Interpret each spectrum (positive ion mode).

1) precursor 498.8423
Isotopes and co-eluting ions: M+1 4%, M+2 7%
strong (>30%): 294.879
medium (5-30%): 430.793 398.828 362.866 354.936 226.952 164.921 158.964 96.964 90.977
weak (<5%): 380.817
Likely inorganic or metal-containing ion. Estimated probability 0.80. RT 33.0 min. CE 27.5.

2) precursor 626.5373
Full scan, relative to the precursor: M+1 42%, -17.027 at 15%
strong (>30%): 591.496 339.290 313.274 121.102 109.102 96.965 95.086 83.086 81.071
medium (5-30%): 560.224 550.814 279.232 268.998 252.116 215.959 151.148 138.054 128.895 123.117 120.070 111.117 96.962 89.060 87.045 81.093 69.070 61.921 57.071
Best ion formula, uncertain: C37H72NO6+. RT 33.1 min. CE 27.5.
Assigned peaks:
57.071 C4H9+
69.070 C5H9+
81.071 C6H9+
83.086 C6H11+
87.045 C4H7O2+
95.086 C7H11+
109.102 C8H13+
111.117 C8H15+
151.148 C11H19+
339.290 C21H39O3+

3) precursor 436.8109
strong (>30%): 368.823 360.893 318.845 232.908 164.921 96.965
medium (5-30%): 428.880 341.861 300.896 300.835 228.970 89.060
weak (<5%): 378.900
Likely inorganic or metal-containing ion. Estimated probability 0.80. RT 33.1 min. CE 27.5.

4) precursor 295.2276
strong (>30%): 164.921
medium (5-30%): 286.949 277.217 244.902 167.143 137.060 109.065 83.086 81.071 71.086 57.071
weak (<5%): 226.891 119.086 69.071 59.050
C18H31O3+; most likely C18H30O3 as [M+H]+. No structure assigned. Much of the strong signal is not assigned to this ion. The spectrum may be mixed. RT 33.1 min. CE 27.5.

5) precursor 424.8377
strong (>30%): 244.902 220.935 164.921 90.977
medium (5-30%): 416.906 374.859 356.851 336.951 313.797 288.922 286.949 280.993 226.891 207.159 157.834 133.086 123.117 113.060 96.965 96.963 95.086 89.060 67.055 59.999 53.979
Likely inorganic or metal-containing ion. Estimated probability 0.80. RT 33.2 min. CE 27.5.

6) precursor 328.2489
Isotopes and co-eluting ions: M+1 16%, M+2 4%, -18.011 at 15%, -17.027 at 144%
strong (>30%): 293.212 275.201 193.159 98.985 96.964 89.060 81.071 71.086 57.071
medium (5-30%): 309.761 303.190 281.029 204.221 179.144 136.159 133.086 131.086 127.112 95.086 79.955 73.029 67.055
C18H34NO4+; most likely C18H30O4 as [M+NH4]+. No structure assigned. This scan alone may not settle the call. Estimated probability 0.90. RT 33.2 min. CE 27.5.
Assigned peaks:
57.071 C4H9+
67.055 C5H7+
71.086 C5H11+
73.029 C3H5O2+
81.071 C6H9+
95.086 C7H11+
127.112 C8H15O+
131.086 C10H11+
179.144 C12H19O+
193.159 C13H21O+
275.201 C18H27O2+ loss of 2 H2O + NH3
293.212 C18H29O3+ loss of H2O + NH3

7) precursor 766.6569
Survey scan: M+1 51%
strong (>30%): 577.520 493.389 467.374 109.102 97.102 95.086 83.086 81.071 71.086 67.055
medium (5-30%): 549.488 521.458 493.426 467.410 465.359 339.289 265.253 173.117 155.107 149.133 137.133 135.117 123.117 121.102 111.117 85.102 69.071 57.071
Best ion formula, uncertain: C46H88NO7+. RT 33.2 min. CE 27.5.
Assigned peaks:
57.071 C4H9+
67.055 C5H7+
69.071 C5H9+
71.086 C5H11+
81.071 C6H9+
83.086 C6H11+
85.102 C6H13+
95.086 C7H11+
97.102 C7H13+
109.102 C8H13+
111.117 C8H15+
137.133 C10H17+
155.107 C9H15O2+
173.117 C9H17O3+
265.253 C18H33O+
465.359 C28H49O5+
467.374 C28H51O5+
493.389 C30H53O5+
493.426 C31H57O4+
521.458 C33H61O4+
577.520 C37H69O4+

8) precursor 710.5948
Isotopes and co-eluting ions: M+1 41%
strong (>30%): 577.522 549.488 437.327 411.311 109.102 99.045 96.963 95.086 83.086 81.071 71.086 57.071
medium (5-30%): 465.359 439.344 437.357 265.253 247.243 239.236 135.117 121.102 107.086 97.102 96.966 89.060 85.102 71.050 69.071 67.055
Ranked ion formulas (unconfirmed): C42H80NO7+, score 0.68. The first would be C42H79NO7 as [M+H]+. Under C42H80NO7+: peaks explained: 577.522 C37H69O4+, 465.359 C28H49O5+, 439.344 C26H47O5+, 437.327 C26H45O5+, 411.311 C24H43O5+, 265.253 C18H33O+, 247.243 C18H31+, 109.102 C8H13+, 107.086 C8H11+, 99.045 C5H7O2+, 97.102 C7H13+, 95.086 C7H11+, 85.102 C6H13+, 83.086 C6H11+, 81.071 C6H9+, 71.086 C5H11+, 71.050 C4H7O+, 69.071 C5H9+, 67.055 C5H7+, 57.071 C4H9+. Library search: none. RT 33.2 min. CE 27.5.

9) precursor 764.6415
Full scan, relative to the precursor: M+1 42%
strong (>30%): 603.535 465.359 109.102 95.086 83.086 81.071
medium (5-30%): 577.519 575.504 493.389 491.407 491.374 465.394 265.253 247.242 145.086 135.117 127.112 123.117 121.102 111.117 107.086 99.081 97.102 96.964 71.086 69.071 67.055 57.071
Best ion formula, uncertain: C46H86NO7+. Estimated probability 0.55. RT 33.3 min. CE 27.5.
Assigned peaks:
57.071 C4H9+
67.055 C5H7+
69.071 C5H9+
71.086 C5H11+
81.071 C6H9+
83.086 C6H11+
95.086 C7H11+
97.102 C7H13+
99.081 C6H11O+
107.086 C8H11+
109.102 C8H13+
111.117 C8H15+
127.112 C8H15O+
145.086 C7H13O3+
247.242 C18H31+
465.359 C28H49O5+
491.374 C30H51O5+
493.389 C30H53O5+
603.535 C39H71O4+

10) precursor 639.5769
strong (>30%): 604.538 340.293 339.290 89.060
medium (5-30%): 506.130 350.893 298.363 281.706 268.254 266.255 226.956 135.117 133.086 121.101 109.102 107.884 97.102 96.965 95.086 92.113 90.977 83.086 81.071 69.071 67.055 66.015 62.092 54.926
Best ion formula, uncertain: C39H76NO5+. RT 33.3 min. CE 27.5.

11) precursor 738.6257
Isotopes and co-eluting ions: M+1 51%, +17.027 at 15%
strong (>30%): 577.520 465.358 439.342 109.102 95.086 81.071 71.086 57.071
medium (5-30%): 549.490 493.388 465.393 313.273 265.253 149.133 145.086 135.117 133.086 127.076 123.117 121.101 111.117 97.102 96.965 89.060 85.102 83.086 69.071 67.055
Best ion formula, uncertain: C44H84NO7+. RT 33.3 min. CE 27.5.
Assigned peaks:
57.071 C4H9+
67.055 C5H7+
69.071 C5H9+
71.086 C5H11+
81.071 C6H9+
83.086 C6H11+
85.102 C6H13+
95.086 C7H11+
97.102 C7H13+
109.102 C8H13+
111.117 C8H15+
127.076 C7H11O2+
145.086 C7H13O3+
265.253 C18H33O+
439.342 C26H47O5+
465.358 C28H49O5+
549.490 C35H65O4+
577.520 C37H69O4+

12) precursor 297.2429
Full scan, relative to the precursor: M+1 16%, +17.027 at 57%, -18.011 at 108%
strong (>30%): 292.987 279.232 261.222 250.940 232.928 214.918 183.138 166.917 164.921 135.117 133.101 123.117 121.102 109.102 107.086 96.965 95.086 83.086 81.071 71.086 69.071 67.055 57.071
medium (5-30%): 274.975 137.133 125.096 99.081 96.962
Composition C18H33O3+; not identified further. Estimated probability 1.00. RT 33.3 min. CE 27.5.
Assigned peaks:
57.071 C4H9+
67.055 C5H7+
69.071 C5H9+
71.086 C5H11+
81.071 C6H9+
83.086 C6H11+
95.086 C7H11+
99.081 C6H11O+
107.086 C8H11+
109.102 C8H13+
125.096 C8H13O+
133.101 C10H13+
137.133 C10H17+
183.138 C11H19O2+
261.222 C18H29O+ loss of 2 H2O

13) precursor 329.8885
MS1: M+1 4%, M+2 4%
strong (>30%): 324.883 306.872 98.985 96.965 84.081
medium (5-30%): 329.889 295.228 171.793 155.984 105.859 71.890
Likely inorganic or metal-containing ion. Estimated probability 0.80. RT 33.3 min. CE 27.5.

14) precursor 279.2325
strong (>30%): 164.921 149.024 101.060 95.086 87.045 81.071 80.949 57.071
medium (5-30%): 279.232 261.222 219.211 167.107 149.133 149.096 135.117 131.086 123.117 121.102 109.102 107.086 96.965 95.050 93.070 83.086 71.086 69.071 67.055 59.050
Best ion formula, uncertain: C18H31O2+. Estimated probability 0.76. The spectrum may be mixed. RT 33.4 min. CE 27.5.
Assigned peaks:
57.071 C4H9+
59.050 C3H7O+
67.055 C5H7+
69.071 C5H9+
71.086 C5H11+
81.071 C6H9+
83.086 C6H11+
87.045 C4H7O2+
93.070 C7H9+
95.050 C6H7O+
95.086 C7H11+
101.060 C5H9O2+
107.086 C8H11+
109.102 C8H13+
131.086 C10H11+
149.096 C10H13O+
167.107 C10H15O2+
219.211 C16H27+ loss of C2H4O2
261.222 C18H29O+ loss of H2O
279.232 precursor

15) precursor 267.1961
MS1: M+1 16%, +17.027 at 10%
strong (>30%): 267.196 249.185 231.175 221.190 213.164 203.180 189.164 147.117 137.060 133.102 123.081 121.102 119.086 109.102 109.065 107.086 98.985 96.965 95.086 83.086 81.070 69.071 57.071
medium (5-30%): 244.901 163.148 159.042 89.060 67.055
Composition C16H27O3+; not identified further. Estimated probability 0.96. RT 33.4 min. CE 27.5.
Assigned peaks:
57.071 C4H9+
67.055 C5H7+
69.071 C5H9+
81.070 C6H9+
83.086 C6H11+
95.086 C7H11+
107.086 C8H11+
109.065 C7H9O+
109.102 C8H13+
119.086 C9H11+
123.081 C8H11O+
133.102 C10H13+
137.060 C8H9O2+
147.117 C11H15+
163.148 C12H19+
189.164 C14H21+ loss of C2H6O3
203.180 C15H23+ loss of CH2O2 + H2O
213.164 C16H21+ loss of 3 H2O
221.190 C15H25O+ loss of CH2O2
231.175 C16H23O+ loss of 2 H2O
267.196 precursor

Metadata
Source: Homo sapiens
Mass spectrometer: Thermo Q Exactive Orbitrap
Sample metadata: clinical group: healthy; extract: hexane phase (neutral lipids); material: adipose tissue; chromatography: Reversed phase; Thermo Accucore C18 (150 x 2.1mm,2.6um); sample source: Abdominal WAT; extraction phase: HEX
Study: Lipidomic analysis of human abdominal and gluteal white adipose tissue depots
